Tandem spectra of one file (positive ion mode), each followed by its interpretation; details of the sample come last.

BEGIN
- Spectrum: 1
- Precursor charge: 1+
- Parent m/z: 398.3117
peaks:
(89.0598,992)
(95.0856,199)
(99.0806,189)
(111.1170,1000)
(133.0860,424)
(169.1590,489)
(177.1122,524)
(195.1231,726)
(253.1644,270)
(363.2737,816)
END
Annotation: Precursor loses H2O + NH3 to 363.2737. By mass alone: 169.1590 C11H21O+, 133.0860 C6H13O3+, 111.1170 C8H15+, 99.0806 C6H11O+, 95.0856 C7H11+, 89.0598 C4H9O2+. Commonly read as 133.0860 (polyethylene glycol unit), 89.0598 (polyethylene glycol unit), though other structures fit. Retention 6.8 min.

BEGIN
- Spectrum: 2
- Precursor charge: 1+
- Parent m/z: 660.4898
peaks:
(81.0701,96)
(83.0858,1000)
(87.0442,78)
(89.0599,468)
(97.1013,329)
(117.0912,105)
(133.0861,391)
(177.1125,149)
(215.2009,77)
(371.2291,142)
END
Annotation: C32H70NO12+; most likely C32H66O12 as [M+NH4]+. No structure assigned. Class: Organooxygen compounds. Retention 9.0 min.
Chance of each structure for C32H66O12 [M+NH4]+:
CCCCCCCCCCOCCOCCOCCOCCOCCOCCOCCOCCOCCOCCOCCO (0.12)
none of these (0.88)
Annotated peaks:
81.0701 C6H9+
83.0858 C6H11+
87.0442 C4H7O2+
89.0599 C4H9O2+
97.1013 C7H13+
117.0912 C6H13O2+
133.0861 C6H13O3+
177.1125 C8H17O4+
215.2009 C13H27O2+
371.2291 C16H35O9+

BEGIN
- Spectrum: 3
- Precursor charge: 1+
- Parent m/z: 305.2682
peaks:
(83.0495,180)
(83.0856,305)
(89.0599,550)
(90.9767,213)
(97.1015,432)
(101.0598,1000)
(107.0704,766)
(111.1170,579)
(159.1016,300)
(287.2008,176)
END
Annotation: By mass alone: 107.0704 C4H11O3+, 101.0598 C5H9O2+, 97.1015 C7H13+, 89.0599 C4H9O2+, 83.0856 C6H11+, 83.0495 C5H7O+. Commonly read as 89.0599 (polyethylene glycol unit), though other structures fit. Formula candidates: C17H37O4+ (score 0.45, explains 82%). Retention 9.5 min.

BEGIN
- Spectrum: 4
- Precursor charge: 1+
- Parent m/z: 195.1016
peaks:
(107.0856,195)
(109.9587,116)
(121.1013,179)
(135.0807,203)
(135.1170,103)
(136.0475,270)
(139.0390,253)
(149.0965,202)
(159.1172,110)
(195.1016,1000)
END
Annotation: C11H15O3+; most likely C11H14O3 as [M+H]+. No structure assigned. Retention 8.3 min.
Annotated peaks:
107.0856 C8H11+ (C3H4O3 lost)
121.1013 C9H13+ (C2H2O3 lost)
135.0807 C9H11O+ (C2H4O2 lost)
139.0390 C7H7O3+ (C4H8 lost)
149.0965 C10H13O+ (CH2O2 lost)
195.1016 precursor

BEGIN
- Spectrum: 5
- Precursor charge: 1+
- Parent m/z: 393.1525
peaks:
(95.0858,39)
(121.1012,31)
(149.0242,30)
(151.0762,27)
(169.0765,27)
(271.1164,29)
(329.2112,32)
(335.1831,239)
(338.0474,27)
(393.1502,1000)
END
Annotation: By mass alone: 169.0765 C11H9N2+, 121.1012 C9H13+, 95.0858 C7H11+. Retention 7.8 min.

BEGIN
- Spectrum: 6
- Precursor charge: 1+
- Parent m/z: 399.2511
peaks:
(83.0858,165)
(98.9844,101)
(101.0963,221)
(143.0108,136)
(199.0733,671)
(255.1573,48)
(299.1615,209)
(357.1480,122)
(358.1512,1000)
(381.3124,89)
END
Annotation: [M+H]+ of C18H39O7P, probably Tri(butoxyethyl)phosphate, CCCCOCCOP(=O)(OCCOCCCC)OCCOCCCC. Class: Organic phosphoric acids and derivatives. Retention 10.5 min.
Chance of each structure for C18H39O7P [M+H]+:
Tri(butoxyethyl)phosphate, CCCCOCCOP(=O)(OCCOCCCC)OCCOCCCC (0.86)
none of these (0.14)
Annotated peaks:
83.0858 C6H11+
98.9844 H4O4P+
101.0963 C6H13O+
143.0108 C2H8O5P+
199.0733 C6H16O5P+
299.1615 C12H28O6P+ (C6H12O lost)

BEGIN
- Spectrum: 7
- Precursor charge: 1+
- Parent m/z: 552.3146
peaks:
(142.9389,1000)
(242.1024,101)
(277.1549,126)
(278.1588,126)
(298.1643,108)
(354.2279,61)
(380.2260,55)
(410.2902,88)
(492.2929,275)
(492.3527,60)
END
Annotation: Tentative composition C27H47NNaO9+. Another ion of the same compound would help confirm this. Retention 10.6 min.

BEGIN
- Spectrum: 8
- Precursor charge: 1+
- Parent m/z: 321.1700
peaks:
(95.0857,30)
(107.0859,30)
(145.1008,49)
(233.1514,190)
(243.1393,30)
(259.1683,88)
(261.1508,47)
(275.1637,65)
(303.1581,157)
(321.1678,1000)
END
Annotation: Precursor loses CH2O2 to 275.1637. By mass alone: 145.1008 C11H13+, 107.0859 C8H11+, 95.0857 C7H11+. Retention 7.3 min.

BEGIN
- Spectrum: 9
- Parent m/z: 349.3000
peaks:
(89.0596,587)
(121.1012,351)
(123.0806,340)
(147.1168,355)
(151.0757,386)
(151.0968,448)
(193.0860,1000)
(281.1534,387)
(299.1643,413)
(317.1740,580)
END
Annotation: By mass alone: 147.1168 C11H15+, 123.0806 C8H11O+, 121.1012 C9H13+, 89.0596 C4H9O2+. Commonly read as 89.0596 (polyethylene glycol unit), though other structures fit. Retention 9.6 min.

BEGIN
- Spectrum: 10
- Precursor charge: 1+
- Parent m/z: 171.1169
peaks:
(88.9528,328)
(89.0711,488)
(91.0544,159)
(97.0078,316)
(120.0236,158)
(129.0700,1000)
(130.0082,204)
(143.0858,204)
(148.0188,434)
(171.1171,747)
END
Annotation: Ion formula C13H15+; adduct and structure open. This scan alone may not settle the call. Retention 7.3 min.

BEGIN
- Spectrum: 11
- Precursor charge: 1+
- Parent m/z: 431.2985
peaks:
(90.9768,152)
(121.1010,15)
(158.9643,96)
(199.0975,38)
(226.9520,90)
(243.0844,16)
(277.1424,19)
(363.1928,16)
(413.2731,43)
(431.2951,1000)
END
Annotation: By mass alone: 121.1010 C9H13+. Retention 10.2 min.

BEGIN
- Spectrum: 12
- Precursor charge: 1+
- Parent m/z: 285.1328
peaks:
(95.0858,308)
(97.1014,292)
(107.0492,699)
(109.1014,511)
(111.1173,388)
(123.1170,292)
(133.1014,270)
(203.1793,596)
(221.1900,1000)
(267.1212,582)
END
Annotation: Tentative composition C14H21O6+. Another ion of the same compound would help confirm this. Retention 9.4 min.
Annotated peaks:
95.0858 C7H11+ (C7H10O6 lost)
97.1014 C7H13+ (C7H8O6 lost)
107.0492 C7H7O+ (C7H14O5 lost)
109.1014 C8H13+ (C6H8O6 lost)
111.1173 C8H15+ (C6H6O6 lost)
123.1170 C9H15+ (C5H6O6 lost)
133.1014 C10H13+ (C4H8O6 lost)

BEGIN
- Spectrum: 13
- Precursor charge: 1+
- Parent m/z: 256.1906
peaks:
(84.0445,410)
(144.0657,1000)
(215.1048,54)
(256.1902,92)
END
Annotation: C14H26NO3+; most likely C14H25NO3 as [M+H]+. No structure assigned. Class: Carboxylic acids and derivatives. Retention 9.4 min.
Chance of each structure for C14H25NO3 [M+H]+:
2-ethylhexyl 3-(prop-2-enoylamino)propanoate, C=CC(=O)NCCC(=O)OCC(CC)CCCC (0.16)
none of these (0.84)
Annotated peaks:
84.0445 C4H6NO+ (C10H20O2 lost)
144.0657 C6H10NO3+ (C8H16 lost)
256.1902 precursor

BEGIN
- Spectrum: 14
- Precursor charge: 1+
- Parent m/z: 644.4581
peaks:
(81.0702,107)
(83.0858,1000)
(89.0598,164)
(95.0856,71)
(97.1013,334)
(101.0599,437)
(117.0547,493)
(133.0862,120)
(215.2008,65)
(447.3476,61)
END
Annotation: Tentative composition C31H66NO12+. This spectrum alone may not be enough to confirm it. Retention 9.7 min.
Annotated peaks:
81.0702 C6H9+
83.0858 C6H11+
89.0598 C4H9O2+
95.0856 C7H11+
97.1013 C7H13+
101.0599 C5H9O2+
117.0547 C5H9O3+
133.0862 C6H13O3+
215.2008 C13H27O2+

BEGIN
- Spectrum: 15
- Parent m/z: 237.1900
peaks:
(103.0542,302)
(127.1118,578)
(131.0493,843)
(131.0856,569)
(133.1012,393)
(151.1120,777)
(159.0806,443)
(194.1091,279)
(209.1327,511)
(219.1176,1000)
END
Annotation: No confident match or formula. Retention 8.9 min.

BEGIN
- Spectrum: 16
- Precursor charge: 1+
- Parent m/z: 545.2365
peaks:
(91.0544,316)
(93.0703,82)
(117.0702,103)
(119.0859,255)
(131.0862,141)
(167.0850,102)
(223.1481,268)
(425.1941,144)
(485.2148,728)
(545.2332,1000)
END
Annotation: C27H38NaO10+; most likely C27H38O10 as [M+Na]+. No structure assigned. Retention 10.1 min.
Annotated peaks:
91.0544 C7H7+
93.0703 C7H9+
117.0702 C9H9+
119.0859 C9H11+
131.0862 C10H11+
167.0850 C13H11+
223.1481 C17H19+
425.1941 C23H30NaO6+ (C4H8O4 lost)
485.2148 C25H34NaO8+ (C2H4O2 lost)
545.2332 precursor

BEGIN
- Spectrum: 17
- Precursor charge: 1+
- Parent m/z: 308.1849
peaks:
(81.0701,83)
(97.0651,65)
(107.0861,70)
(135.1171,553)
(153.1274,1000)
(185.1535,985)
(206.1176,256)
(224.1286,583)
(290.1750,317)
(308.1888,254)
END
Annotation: C17H26NO4+; most likely C17H25NO4 as [M+H]+. No structure assigned. This scan alone may not settle the call. Retention 9.0 min.
Annotated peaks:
81.0701 C6H9+
97.0651 C6H9O+
107.0861 C8H11+
135.1171 C10H15+ (C7H11NO4 lost)
153.1274 C10H17O+ (C7H9NO3 lost)
185.1535 C11H21O2+ (C6H5NO2 lost)
206.1176 C12H16NO2+ (C5H10O2 lost)
224.1286 C12H18NO3+ (C5H8O lost)
290.1750 C17H24NO3+ (H2O lost)
308.1888 precursor

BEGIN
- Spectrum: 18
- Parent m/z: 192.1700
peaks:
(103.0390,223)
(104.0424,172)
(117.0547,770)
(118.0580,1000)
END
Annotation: Not annotated. Retention 6.9 min.

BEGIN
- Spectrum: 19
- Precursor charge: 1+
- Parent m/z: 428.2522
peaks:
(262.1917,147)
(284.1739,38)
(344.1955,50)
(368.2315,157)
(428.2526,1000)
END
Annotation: C22H35N3NaO4+; most likely C22H35N3O4 as [M+Na]+. No structure assigned. Retention 9.7 min.
Annotated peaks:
262.1917 C15H24N3O+ (C7H11NaO3 lost)
284.1739 C15H23N3NaO+ (C7H12O3 lost)
344.1955 C17H27N3NaO3+ (C5H8O lost)
368.2315 C20H31N3NaO2+ (C2H4O2 lost)
428.2526 precursor

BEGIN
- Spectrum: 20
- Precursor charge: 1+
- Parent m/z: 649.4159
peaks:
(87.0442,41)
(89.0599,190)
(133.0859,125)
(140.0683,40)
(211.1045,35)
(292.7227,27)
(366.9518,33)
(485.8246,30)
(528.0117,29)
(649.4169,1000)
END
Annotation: Tentative composition C32H58N4NaO8+. Another ion of the same compound would help confirm this. Retention 6.8 min.
Annotated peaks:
87.0442 C4H7O2+
140.0683 C5H11NNaO2+
211.1045 C5H15N4O5+
649.4169 precursor

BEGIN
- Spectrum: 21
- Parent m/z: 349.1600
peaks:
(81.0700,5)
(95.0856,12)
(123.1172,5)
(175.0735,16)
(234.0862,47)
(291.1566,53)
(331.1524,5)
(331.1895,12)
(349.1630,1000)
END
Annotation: Tentative composition C17H26NaO6+. Retention 7.8 min.
Annotated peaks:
81.0700 C6H9+
95.0856 C7H11+
123.1172 C9H15+
175.0735 C9H12NaO2+ (C8H14O4 lost)
234.0862 C11H15NaO4+•
291.1566 C15H24NaO4+ (C2H2O2 lost)
331.1524 C17H24NaO5+ (H2O lost)
349.1630 precursor

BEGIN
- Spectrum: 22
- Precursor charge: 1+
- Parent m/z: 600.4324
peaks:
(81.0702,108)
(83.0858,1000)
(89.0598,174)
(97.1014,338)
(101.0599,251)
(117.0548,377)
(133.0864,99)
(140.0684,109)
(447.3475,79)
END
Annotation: Tentative composition C29H62NO11+. This spectrum alone may not be enough to confirm it. Retention 9.7 min.
Annotated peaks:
81.0702 C6H9+
83.0858 C6H11+
89.0598 C4H9O2+
97.1014 C7H13+
101.0599 C5H9O2+
117.0548 C5H9O3+
133.0864 C6H13O3+

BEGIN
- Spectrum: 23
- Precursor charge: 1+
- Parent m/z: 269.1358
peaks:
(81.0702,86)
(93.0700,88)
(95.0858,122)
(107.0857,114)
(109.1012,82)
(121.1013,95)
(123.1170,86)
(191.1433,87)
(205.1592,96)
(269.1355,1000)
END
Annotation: By mass alone: 123.1170 C9H15+, 109.1012 C8H13+, 107.0857 C8H11+, 95.0858 C7H11+, 93.0700 C7H9+, 81.0702 C6H9+. Retention 9.2 min.

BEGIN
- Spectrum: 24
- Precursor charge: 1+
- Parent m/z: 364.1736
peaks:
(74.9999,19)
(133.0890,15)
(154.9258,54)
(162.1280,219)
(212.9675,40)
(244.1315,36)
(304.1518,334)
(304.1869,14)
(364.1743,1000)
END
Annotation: Tentative composition C17H27NNaO6+. Retention 8.6 min.
Annotated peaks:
162.1280 C11H16N+
244.1315 C13H19NNaO2+ (C4H8O4 lost)
304.1518 C15H23NNaO4+ (C2H4O2 lost)
364.1743 precursor

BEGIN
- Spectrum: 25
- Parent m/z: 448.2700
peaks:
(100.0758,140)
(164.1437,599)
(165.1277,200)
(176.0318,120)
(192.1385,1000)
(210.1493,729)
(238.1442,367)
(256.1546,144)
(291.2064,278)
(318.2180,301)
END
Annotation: By mass alone: 165.1277 C11H17O+, 164.1437 C11H18N+, 100.0758 C5H10NO+. Retention 10.8 min.

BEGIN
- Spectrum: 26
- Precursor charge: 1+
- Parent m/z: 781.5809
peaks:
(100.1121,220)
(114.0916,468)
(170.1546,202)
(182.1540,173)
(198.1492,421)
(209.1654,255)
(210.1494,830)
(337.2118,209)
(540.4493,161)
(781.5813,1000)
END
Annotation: By mass alone: 170.1546 C10H20NO+, 114.0916 C6H12NO+, 100.1121 C6H14N+. Retention 6.8 min.

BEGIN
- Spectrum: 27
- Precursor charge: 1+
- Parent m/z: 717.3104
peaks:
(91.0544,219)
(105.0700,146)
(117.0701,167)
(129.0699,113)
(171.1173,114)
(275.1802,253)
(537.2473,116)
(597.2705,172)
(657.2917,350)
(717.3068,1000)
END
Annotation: Precursor loses C6H12O6 to 537.2473. By mass alone: 171.1173 C13H15+, 129.0699 C10H9+, 117.0701 C9H9+, 105.0700 C8H9+, 91.0544 C7H7+. Commonly read as 91.0544 (benzyl or tropylium), though other structures fit. Formula candidates: C37H49O14+ (score 0.24, explains 97%); C35H50NaO14+ (score 0.09, explains 93%). Retention 10.2 min.

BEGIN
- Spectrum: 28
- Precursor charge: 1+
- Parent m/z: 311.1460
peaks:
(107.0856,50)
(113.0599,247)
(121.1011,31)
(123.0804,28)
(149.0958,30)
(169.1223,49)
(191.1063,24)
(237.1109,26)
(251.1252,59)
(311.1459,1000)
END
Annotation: Precursor loses C2H4O2 to 251.1252. By mass alone: 169.1223 C10H17O2+, 149.0958 C10H13O+, 123.0804 C8H11O+, 121.1011 C9H13+, 113.0599 C6H9O2+, 107.0856 C8H11+. Retention 9.2 min.

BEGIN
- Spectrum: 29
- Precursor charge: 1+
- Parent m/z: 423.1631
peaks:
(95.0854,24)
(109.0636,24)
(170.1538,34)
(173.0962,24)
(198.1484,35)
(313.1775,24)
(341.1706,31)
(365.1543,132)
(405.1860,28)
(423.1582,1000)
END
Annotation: By mass alone: 170.1538 C10H20NO+, 95.0854 C7H11+. Retention 6.8 min.

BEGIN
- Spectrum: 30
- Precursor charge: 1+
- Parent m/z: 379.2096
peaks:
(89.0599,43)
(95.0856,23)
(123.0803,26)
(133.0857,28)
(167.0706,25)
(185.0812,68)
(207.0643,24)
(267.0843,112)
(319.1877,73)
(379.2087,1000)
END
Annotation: Tentative composition C19H32NaO6+. Retention 10.3 min.
Annotated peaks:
89.0599 C4H9O2+
95.0856 C7H11+
123.0803 C8H11O+
133.0857 C6H13O3+
167.0706 C9H11O3+
185.0812 C9H13O4+ (C10H19NaO2 lost)
267.0843 C11H16NaO6+ (C8H16 lost)
319.1877 C17H28NaO4+ (C2H4O2 lost)
379.2087 precursor

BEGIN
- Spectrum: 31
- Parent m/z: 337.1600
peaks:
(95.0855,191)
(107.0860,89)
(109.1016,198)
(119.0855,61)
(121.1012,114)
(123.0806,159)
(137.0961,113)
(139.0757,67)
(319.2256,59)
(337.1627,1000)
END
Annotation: Tentative composition C13H25N2O8+. This spectrum alone may not be enough to confirm it. Retention 9.7 min.
Annotated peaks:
95.0855 C7H11+
107.0860 C8H11+
109.1016 C8H13+
119.0855 C9H11+
121.1012 C9H13+
123.0806 C8H11O+
137.0961 C9H13O+
139.0757 C8H11O2+ (C5H14N2O6 lost)
337.1627 precursor

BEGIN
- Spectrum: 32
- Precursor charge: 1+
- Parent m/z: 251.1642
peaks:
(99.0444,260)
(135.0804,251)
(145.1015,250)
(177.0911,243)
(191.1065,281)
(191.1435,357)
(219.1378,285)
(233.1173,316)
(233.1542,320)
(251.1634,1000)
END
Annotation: C15H23O3+; most likely C15H22O3 as [M+H]+. No structure assigned. Retention 6.7 min.
Annotated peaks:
99.0444 C5H7O2+ (C10H16O lost)
135.0804 C9H11O+ (C6H12O2 lost)
145.1015 C11H13+ (C4H10O3 lost)
177.0911 C11H13O2+ (C4H10O lost)
191.1065 C12H15O2+ (C3H8O lost)
191.1435 C13H19O+ (C2H4O2 lost)
219.1378 C14H19O2+ (CH4O lost)
233.1542 C15H21O2+ (H2O lost)
251.1634 precursor

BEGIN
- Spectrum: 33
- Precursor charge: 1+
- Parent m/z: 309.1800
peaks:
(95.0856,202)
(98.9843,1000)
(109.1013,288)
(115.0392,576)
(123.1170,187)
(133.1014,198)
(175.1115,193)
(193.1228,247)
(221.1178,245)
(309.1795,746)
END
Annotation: By mass alone: 133.1014 C10H13+, 123.1170 C9H15+, 115.0392 C5H7O3+, 109.1013 C8H13+, 95.0856 C7H11+. Retention 10.2 min.

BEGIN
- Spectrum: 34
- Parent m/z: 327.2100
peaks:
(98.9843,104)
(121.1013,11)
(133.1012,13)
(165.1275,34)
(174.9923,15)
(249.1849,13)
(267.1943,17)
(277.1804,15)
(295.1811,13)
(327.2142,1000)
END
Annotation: By mass alone: 165.1275 C11H17O+, 133.1012 C10H13+, 121.1013 C9H13+. Retention 9.5 min.

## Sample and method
Sample origin: Pseudo-nitzschia subpacifica
Instrument: Q-Exactive
Sample: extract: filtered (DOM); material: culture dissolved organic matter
Project: Pseudonitzschia Metabolomes
